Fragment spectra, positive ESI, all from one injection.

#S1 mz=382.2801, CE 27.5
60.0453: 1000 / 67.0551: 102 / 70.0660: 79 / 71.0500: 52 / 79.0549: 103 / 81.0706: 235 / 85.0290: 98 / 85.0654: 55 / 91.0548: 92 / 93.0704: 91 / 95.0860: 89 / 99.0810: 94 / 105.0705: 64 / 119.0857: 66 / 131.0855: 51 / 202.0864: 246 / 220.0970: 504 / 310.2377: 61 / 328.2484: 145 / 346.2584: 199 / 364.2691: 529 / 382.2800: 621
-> Ion C18H40NO7+, likely [M+H]+ of C18H39NO7; structure open. Estimated probability 0.75.
Fragment ions: m/z 382.2800 C18H40NO7+ (precursor) | m/z 364.2691 C18H38NO6+ | m/z 346.2584 C18H36NO5+ | m/z 328.2484 C18H34NO4+ | m/z 310.2377 C18H32NO3+ | m/z 131.0855 C10H11+ | m/z 119.0857 C9H11+ | m/z 105.0705 C8H9+ | m/z 99.0810 C6H11O+ | m/z 95.0860 C7H11+ | m/z 93.0704 C7H9+ | m/z 91.0548 C7H7+ | m/z 85.0654 C5H9O+ | m/z 85.0290 C4H5O2+ | m/z 81.0706 C6H9+ | m/z 79.0549 C6H7+ | m/z 71.0500 C4H7O+ | m/z 70.0660 C4H8N+ | m/z 67.0551 C5H7+ | m/z 60.0453 C2H6NO+

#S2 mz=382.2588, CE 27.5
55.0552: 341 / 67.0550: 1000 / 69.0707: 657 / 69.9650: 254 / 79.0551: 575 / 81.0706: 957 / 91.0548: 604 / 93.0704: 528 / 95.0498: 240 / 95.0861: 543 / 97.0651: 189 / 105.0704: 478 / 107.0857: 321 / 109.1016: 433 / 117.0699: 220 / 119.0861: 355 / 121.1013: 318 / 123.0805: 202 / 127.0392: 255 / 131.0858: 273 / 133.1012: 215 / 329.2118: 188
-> Ion C21H36NO5+, likely [M+NH4]+ of C21H32O5; structure open. Estimated probability 0.85.
Fragment ions: m/z 329.2118 C21H29O3+ | m/z 133.1012 C10H13+ | m/z 131.0858 C10H11+ | m/z 127.0392 C6H7O3+ | m/z 123.0805 C8H11O+ | m/z 121.1013 C9H13+ | m/z 119.0861 C9H11+ | m/z 117.0699 C9H9+ | m/z 109.1016 C8H13+ | m/z 107.0857 C8H11+ | m/z 105.0704 C8H9+ | m/z 97.0651 C6H9O+ | m/z 95.0861 C7H11+ | m/z 95.0498 C6H7O+ | m/z 93.0704 C7H9+ | m/z 91.0548 C7H7+ | m/z 81.0706 C6H9+ | m/z 79.0551 C6H7+ | m/z 69.0707 C5H9+ | m/z 67.0550 C5H7+ | m/z 55.0552 C4H7+

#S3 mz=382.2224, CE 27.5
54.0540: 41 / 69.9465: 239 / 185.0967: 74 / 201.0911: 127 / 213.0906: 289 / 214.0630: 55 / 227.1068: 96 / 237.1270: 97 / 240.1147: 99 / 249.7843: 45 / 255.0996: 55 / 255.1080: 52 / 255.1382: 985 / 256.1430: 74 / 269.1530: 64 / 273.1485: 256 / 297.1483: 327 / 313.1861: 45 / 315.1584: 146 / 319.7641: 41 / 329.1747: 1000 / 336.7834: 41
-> Ion C20H32NO6+, likely [M+NH4]+ of C20H28O6; structure open. Estimated probability 0.80.
Fragment ions: m/z 329.1747 C20H25O4+ | m/z 297.1483 C19H21O3+ | m/z 273.1485 C17H21O3+ | m/z 255.1382 C17H19O2+ | m/z 237.1270 C17H17O+ | m/z 201.0911 C13H13O2+ | m/z 185.0967 C13H13O+

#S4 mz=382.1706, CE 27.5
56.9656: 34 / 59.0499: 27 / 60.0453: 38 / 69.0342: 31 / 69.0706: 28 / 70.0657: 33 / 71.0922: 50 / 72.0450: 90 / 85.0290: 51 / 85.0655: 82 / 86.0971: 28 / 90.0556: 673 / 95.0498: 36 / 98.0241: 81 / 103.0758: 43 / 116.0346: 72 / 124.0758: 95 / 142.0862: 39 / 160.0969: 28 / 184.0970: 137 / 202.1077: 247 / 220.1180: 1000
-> Tentatively CC(C)(COC1OC(CO)C(O)C(O)C1O)C(O)C(=O)NCCC(=O)O or a related isomer (C15H27NO10, [M+H]+). Likely class: Fatty Acyls. Estimated probability 0.66.
Chance of each structure for C15H27NO10 [M+H]+: CC(C)(COC1OC(CO)C(O)C(O)C1O)C(O)C(=O)NCCC(=O)O (23%) | other (77%)
Fragment ions: m/z 220.1180 C9H18NO5+ | m/z 202.1077 C9H16NO4+ | m/z 184.0970 C9H14NO3+ | m/z 124.0758 C7H10NO+ | m/z 116.0346 C4H6NO3+ | m/z 103.0758 C5H11O2+ | m/z 98.0241 C4H4NO2+ | m/z 90.0556 C3H8NO2+ | m/z 85.0655 C5H9O+ | m/z 85.0290 C4H5O2+ | m/z 72.0450 C3H6NO+

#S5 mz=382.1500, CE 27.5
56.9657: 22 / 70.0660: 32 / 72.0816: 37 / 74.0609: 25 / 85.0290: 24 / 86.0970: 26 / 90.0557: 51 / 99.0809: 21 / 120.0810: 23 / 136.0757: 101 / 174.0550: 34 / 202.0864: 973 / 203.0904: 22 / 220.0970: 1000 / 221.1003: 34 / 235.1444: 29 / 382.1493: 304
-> Precursor loses C6H10O5 to 220.0970, C6H12O6 to 202.0864. Ranked ion formulas (unconfirmed): C18H24NO8+ 0.55; C19H28NO3S2+ 0.25. Assuming C18H24NO8+: assigned ions: 220.0970 C12H14NO3+, 202.0864 C12H12NO2+. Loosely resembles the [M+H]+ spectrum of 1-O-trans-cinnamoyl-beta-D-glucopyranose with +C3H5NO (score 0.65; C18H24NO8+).

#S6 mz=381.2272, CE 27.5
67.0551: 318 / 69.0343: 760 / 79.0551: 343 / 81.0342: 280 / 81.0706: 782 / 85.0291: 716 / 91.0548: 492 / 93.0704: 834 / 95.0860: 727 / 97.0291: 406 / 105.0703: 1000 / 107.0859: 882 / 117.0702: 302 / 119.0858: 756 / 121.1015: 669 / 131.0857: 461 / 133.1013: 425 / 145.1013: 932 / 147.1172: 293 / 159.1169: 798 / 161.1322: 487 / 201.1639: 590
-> Precursor loses C6H12O6 to 201.1639. By mass alone: 161.1322 C12H17+, 159.1169 C12H15+, 147.1172 C11H15+, 145.1013 C11H13+, 133.1013 C10H13+, 131.0857 C10H11+, 121.1015 C9H13+, 119.0858 C9H11+, 117.0702 C9H9+, 107.0859 C8H11+, 105.0703 C8H9+, 95.0860 C7H11+, 93.0704 C7H9+, 91.0548 C7H7+.

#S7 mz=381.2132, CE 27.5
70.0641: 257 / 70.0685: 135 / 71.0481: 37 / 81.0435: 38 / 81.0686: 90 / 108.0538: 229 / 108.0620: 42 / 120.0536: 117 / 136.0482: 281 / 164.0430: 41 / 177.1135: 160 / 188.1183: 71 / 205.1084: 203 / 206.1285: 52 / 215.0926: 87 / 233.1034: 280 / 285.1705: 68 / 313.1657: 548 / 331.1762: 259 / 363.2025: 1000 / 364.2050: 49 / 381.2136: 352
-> Best ion formula, uncertain: C18H29N4O5+. Estimated probability 0.73.
Fragment ions: m/z 381.2136 C18H29N4O5+ (precursor) | m/z 363.2025 C18H27N4O4+ | m/z 331.1762 C17H23N4O3+ | m/z 313.1657 C17H21N4O2+ | m/z 233.1034 C11H13N4O2+ | m/z 215.0926 C10H15O5+ | m/z 206.1285 C11H16N3O+ | m/z 205.1084 C10H13N4O+ | m/z 188.1183 C11H14N3+

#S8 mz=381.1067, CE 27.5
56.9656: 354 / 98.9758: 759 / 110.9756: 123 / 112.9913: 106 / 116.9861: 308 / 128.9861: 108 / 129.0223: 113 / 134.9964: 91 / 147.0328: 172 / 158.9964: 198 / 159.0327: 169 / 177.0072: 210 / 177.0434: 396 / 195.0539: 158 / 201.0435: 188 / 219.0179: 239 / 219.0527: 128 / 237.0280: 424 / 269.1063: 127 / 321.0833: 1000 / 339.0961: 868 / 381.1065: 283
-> Likely calcium adduct ion: CaC10H28NO9Cl+. Estimated probability 0.64.

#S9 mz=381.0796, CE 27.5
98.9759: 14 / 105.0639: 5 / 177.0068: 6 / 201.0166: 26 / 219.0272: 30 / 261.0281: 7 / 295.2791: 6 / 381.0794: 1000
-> Best ion formula, uncertain: C15H18NaO10+. Estimated probability 0.75.
Fragment ions: m/z 381.0794 C15H18NaO10+ (precursor) | m/z 219.0272 C9H8NaO5+ | m/z 201.0166 C9H6NaO4+

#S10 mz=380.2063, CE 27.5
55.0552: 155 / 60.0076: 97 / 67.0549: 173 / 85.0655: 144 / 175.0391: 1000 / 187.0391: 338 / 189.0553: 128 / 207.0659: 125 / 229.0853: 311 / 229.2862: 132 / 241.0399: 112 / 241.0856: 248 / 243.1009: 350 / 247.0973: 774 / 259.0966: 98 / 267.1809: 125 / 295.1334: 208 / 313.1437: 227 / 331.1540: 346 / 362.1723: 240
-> [M+NH4]+ of C20H26O6; best candidate, uncertain: COC(C)(C)C(O)COc1ccc2ccc(=O)oc2c1CC(=O)C(C)C. Likely class: Coumarins and derivatives. Estimated probability 0.58.
Chance of each structure for C20H26O6 [M+NH4]+: COC(C)(C)C(O)COc1ccc2ccc(=O)oc2c1CC(=O)C(C)C (58%) | other (42%)
Fragment ions: m/z 362.1723 C20H26O6+• | m/z 331.1540 C19H23O5+ | m/z 313.1437 C19H21O4+ | m/z 295.1334 C19H19O3+ | m/z 247.0973 C14H15O4+ | m/z 207.0659 C11H11O4+ | m/z 189.0553 C11H9O3+ | m/z 187.0391 C11H7O3+ | m/z 175.0391 C10H7O3+ | m/z 85.0655 C5H9O+ | m/z 67.0549 C5H7+ | m/z 55.0552 C4H7+

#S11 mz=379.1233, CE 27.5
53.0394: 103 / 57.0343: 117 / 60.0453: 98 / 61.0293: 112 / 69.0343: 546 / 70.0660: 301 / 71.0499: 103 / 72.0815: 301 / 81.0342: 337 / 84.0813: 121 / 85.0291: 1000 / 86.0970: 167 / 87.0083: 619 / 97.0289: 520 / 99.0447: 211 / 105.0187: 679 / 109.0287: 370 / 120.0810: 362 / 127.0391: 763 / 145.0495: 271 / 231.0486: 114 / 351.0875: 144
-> By mass alone: 145.0495 C6H9O4+, 127.0391 C6H7O3+, 120.0810 C8H10N+, 109.0287 C6H5O2+, 105.0187 C3H5O4+, 99.0447 C5H7O2+, 97.0289 C5H5O2+, 87.0083 C3H3O3+, 86.0970 C5H12N+, 84.0813 C5H10N+.

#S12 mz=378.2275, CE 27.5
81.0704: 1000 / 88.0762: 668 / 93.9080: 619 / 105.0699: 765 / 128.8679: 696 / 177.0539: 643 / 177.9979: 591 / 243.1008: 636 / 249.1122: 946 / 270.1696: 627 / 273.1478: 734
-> Best ion formula, uncertain: C21H32NO5+. Estimated probability 0.86.
Fragment ions: m/z 270.1696 C14H24NO4+ | m/z 249.1122 C14H17O4+ | m/z 177.0539 C10H9O3+ | m/z 105.0699 C8H9+ | m/z 88.0762 C4H10NO+ | m/z 81.0704 C6H9+

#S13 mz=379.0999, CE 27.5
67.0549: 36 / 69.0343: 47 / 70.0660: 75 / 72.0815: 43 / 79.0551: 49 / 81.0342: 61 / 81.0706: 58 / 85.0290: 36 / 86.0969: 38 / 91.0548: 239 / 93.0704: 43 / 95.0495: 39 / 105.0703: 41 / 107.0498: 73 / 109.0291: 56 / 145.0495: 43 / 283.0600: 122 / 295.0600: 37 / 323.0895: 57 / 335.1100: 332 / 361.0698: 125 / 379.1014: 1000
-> Precursor loses CO2 to 335.1100. By mass alone: 145.0495 C6H9O4+, 105.0703 C8H9+, 95.0495 C6H7O+, 93.0704 C7H9+, 91.0548 C7H7+, 86.0969 C5H12N+, 85.0290 C4H5O2+.

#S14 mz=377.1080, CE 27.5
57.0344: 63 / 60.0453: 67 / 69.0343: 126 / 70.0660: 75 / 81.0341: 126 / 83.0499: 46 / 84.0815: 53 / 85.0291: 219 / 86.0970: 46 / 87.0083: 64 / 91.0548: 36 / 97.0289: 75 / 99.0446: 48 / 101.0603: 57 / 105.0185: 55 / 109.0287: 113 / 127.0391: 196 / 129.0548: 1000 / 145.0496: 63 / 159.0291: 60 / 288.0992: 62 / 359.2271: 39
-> Tentatively Furaneol 4-(6-malonylglucoside), CC1=C(OC2OC(COC(=O)CC(=O)O)C(O)C(O)C2O)C(=O)C(C)O1 or a related isomer (C15H20O11, [M+H]+). Estimated probability 0.50.
Chance of each structure for C15H20O11 [M+H]+: Furaneol 4-(6-malonylglucoside), CC1=C(OC2OC(COC(=O)CC(=O)O)C(O)C(O)C2O)C(=O)C(C)O1 (50%) | CC1=C(OC2OC(COC(=O)CC(=O)O)C(O)C(O)C2O)OC(C)C1=O (5%) | other (45%)
Fragment ions: m/z 159.0291 C6H7O5+ | m/z 145.0496 C6H9O4+ | m/z 129.0548 C6H9O3+ | m/z 127.0391 C6H7O3+ | m/z 109.0287 C6H5O2+ | m/z 105.0185 C3H5O4+ | m/z 101.0603 C5H9O2+ | m/z 99.0446 C5H7O2+ | m/z 97.0289 C5H5O2+ | m/z 87.0083 C3H3O3+ | m/z 85.0291 C4H5O2+ | m/z 83.0499 C5H7O+ | m/z 81.0341 C5H5O+ | m/z 69.0343 C4H5O+ | m/z 57.0344 C3H5O+

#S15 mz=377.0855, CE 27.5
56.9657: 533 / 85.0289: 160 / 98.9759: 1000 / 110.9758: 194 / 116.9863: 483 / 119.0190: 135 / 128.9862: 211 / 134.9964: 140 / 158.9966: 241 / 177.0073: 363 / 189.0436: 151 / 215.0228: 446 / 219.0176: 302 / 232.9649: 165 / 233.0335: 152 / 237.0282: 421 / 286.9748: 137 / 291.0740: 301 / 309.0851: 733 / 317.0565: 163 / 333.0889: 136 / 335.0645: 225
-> By mass alone: 85.0289 C4H5O2+.

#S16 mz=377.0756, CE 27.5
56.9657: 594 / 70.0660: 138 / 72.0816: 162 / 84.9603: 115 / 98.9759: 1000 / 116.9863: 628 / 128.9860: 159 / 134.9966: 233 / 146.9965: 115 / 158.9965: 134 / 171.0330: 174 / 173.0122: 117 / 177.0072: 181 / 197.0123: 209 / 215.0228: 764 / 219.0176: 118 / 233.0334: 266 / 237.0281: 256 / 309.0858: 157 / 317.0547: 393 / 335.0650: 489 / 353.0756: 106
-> Precursor loses C2H2O to 335.0650, C2H4O2 to 317.0547, C6H10O5 to 215.0228, C6H12O6 to 197.0123.

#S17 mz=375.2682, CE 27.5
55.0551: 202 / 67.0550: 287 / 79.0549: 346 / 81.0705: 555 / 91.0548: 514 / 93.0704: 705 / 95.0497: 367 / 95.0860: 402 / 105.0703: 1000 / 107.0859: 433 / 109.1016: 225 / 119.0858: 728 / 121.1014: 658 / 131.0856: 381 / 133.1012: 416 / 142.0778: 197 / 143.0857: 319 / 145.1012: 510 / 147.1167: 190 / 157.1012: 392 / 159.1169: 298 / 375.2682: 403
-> Best ion formula, uncertain: C27H35O+. Estimated probability 0.74.
Chance of each structure: 3-hydroxy-10'-apo-alpha-carotenal, CC(C=CC=O)=CC=CC=C(C)C=CC=C(C)C=CC1C(C)=CC(O)CC1(C)C as [M+H-H2O]+ (13%) | CC(C=CC=O)=CC=CC=C(C)C=CC=C(C)C=CC1C(C)=CC=CC1(C)C as [M+H]+ (in silico) (9%) | other (78%)
Fragment ions: m/z 375.2682 C27H35O+ (precursor) | m/z 159.1169 C12H15+ | m/z 157.1012 C12H13+ | m/z 147.1167 C11H15+ | m/z 145.1012 C11H13+ | m/z 143.0857 C11H11+ | m/z 142.0778 C11H10+• | m/z 133.1012 C10H13+ | m/z 131.0856 C10H11+ | m/z 121.1014 C9H13+ | m/z 119.0858 C9H11+ | m/z 109.1016 C8H13+ | m/z 107.0859 C8H11+ | m/z 105.0703 C8H9+ | m/z 95.0860 C7H11+ | m/z 95.0497 C6H7O+ | m/z 93.0704 C7H9+ | m/z 91.0548 C7H7+ | m/z 81.0705 C6H9+ | m/z 79.0549 C6H7+ | m/z 67.0550 C5H7+ | m/z 55.0551 C4H7+

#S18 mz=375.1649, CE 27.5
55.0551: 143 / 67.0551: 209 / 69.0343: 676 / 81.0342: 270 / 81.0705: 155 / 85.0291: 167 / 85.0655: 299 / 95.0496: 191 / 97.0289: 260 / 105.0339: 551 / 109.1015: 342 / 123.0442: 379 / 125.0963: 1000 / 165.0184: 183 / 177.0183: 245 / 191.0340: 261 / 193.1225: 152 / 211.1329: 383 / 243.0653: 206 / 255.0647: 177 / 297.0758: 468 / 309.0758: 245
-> Ion C17H27O9+, likely [M+H]+ of C17H26O9; structure open. Estimated probability 0.81.
Fragment ions: m/z 243.0653 C14H11O4+ | m/z 211.1329 C12H19O3+ | m/z 193.1225 C12H17O2+ | m/z 191.0340 C10H7O4+ | m/z 177.0183 C9H5O4+ | m/z 165.0184 C8H5O4+ | m/z 125.0963 C8H13O+ | m/z 123.0442 C7H7O2+ | m/z 109.1015 C8H13+ | m/z 105.0339 C7H5O+ | m/z 97.0289 C5H5O2+ | m/z 95.0496 C6H7O+ | m/z 85.0655 C5H9O+ | m/z 85.0291 C4H5O2+ | m/z 81.0705 C6H9+ | m/z 81.0342 C5H5O+ | m/z 69.0343 C4H5O+ | m/z 67.0551 C5H7+ | m/z 55.0551 C4H7+

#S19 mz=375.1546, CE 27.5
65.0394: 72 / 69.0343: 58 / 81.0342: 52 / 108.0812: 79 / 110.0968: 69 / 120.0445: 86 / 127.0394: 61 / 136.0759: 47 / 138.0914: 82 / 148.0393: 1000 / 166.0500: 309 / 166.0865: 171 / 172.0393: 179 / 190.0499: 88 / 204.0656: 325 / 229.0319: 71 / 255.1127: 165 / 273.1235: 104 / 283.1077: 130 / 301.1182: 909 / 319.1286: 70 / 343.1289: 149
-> Ion C19H23N2O6+, likely [M+H]+ of C19H22N2O6; structure open. Estimated probability 0.84.
Fragment ions: m/z 343.1289 C18H19N2O5+ | m/z 319.1286 C16H19N2O5+ | m/z 301.1182 C16H17N2O4+ | m/z 283.1077 C16H15N2O3+ | m/z 273.1235 C15H17N2O3+ | m/z 255.1127 C15H15N2O2+ | m/z 204.0656 C11H10NO3+ | m/z 190.0499 C10H8NO3+ | m/z 172.0393 C10H6NO2+ | m/z 166.0865 C9H12NO2+ | m/z 166.0500 C8H8NO3+ | m/z 148.0393 C8H6NO2+ | m/z 138.0914 C8H12NO+ | m/z 136.0759 C8H10NO+ | m/z 127.0394 C6H7O3+ | m/z 120.0445 C7H6NO+ | m/z 110.0968 C7H12N+ | m/z 108.0812 C7H10N+ | m/z 81.0342 C5H5O+ | m/z 69.0343 C4H5O+ | m/z 65.0394 C5H5+

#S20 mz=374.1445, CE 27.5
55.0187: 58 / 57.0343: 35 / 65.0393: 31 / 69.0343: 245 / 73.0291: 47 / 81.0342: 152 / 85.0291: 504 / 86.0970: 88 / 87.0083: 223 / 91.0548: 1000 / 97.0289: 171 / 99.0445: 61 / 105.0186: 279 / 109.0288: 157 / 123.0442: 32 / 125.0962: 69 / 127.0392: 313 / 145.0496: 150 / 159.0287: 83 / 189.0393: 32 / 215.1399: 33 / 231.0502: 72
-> Tentatively O=C(O)CC(=O)OCC1OC(OCc2ccccc2)C(O)C(O)C1O or a related isomer (C16H20O9, [M+NH4]+). Likely class: Organooxygen compounds. Estimated probability 0.54.
Chance of each structure for C16H20O9 [M+NH4]+: O=C(O)CC(=O)OCC1OC(OCc2ccccc2)C(O)C(O)C1O (54%) | other (46%)
Fragment ions: m/z 231.0502 C9H11O7+ | m/z 159.0287 C6H7O5+ | m/z 145.0496 C6H9O4+ | m/z 127.0392 C6H7O3+ | m/z 125.0962 C8H13O+ | m/z 109.0288 C6H5O2+ | m/z 105.0186 C3H5O4+ | m/z 99.0445 C5H7O2+ | m/z 97.0289 C5H5O2+ | m/z 91.0548 C7H7+ | m/z 87.0083 C3H3O3+ | m/z 85.0291 C4H5O2+ | m/z 81.0342 C5H5O+ | m/z 73.0291 C3H5O2+ | m/z 69.0343 C4H5O+ | m/z 55.0187 C3H3O+

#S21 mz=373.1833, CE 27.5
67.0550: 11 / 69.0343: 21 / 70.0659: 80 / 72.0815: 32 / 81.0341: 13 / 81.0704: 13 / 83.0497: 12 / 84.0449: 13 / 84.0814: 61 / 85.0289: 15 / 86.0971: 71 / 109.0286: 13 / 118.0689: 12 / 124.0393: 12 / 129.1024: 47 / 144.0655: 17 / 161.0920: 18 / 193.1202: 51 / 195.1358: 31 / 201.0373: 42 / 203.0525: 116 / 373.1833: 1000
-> Precursor loses C6H12O6 to 193.1202. By mass alone: 161.0920 C6H13N2O3+, 144.0655 C6H10NO3+, 129.1024 C6H13N2O+, 124.0393 C6H6NO2+, 109.0286 C6H5O2+, 85.0289 C4H5O2+, 84.0449 C4H6NO+, 83.0497 C5H7O+, 81.0704 C6H9+.

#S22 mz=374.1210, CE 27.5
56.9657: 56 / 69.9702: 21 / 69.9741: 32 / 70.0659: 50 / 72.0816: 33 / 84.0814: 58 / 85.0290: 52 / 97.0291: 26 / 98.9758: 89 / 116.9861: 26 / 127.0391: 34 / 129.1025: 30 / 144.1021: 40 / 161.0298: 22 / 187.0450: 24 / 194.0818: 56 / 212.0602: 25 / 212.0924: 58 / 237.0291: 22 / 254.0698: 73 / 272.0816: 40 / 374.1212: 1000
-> By mass alone: 144.1021 C7H14NO2+, 129.1025 C6H13N2O+, 127.0391 C6H7O3+, 85.0290 C4H5O2+.

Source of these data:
Study organism: Citrus trifoliata
Acquired on: Q Exactive
Data set: Reference metabolome of Citrus trifoliata, several tissues, redundant spectra removed
